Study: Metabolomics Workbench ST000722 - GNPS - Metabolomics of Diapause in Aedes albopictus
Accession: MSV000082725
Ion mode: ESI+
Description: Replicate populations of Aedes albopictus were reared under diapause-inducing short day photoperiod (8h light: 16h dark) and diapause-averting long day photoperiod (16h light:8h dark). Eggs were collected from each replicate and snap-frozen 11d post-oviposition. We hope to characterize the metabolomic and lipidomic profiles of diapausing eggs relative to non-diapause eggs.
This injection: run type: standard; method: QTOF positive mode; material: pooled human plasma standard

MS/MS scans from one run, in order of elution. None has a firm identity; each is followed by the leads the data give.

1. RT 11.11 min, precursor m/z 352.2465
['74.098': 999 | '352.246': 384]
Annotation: Ion formula C20H34NO4+; adduct and structure open. This scan alone may not settle the call.

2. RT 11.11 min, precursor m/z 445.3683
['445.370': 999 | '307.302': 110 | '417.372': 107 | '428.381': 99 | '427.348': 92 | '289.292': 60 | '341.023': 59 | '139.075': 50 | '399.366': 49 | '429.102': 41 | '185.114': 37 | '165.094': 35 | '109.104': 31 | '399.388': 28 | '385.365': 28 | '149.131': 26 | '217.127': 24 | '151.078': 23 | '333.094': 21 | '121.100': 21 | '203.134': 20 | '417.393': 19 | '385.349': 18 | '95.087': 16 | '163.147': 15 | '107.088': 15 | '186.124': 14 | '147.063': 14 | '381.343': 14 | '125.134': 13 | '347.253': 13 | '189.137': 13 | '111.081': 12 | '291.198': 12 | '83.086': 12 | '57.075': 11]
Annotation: Ion formula C29H49O3+; adduct and structure open. This scan alone may not settle the call.

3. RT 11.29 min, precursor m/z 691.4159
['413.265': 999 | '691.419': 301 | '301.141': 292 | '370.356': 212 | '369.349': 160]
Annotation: Tentative composition C40H60NaO8+.
Peak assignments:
691.419 C40H60NaO8+ (precursor)
413.265 C24H38NaO4+
301.141 C16H22NaO4+

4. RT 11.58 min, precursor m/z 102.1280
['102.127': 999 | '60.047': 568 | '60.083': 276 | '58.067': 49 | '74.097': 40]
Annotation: Tentative composition C6H16N+. May be an in-source fragment.

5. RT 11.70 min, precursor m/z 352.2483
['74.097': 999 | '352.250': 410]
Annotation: Ion formula C20H34NO4+; adduct and structure open. This scan alone may not settle the call.
Peak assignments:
352.250 C20H34NO4+ (precursor)
74.097 C4H12N+
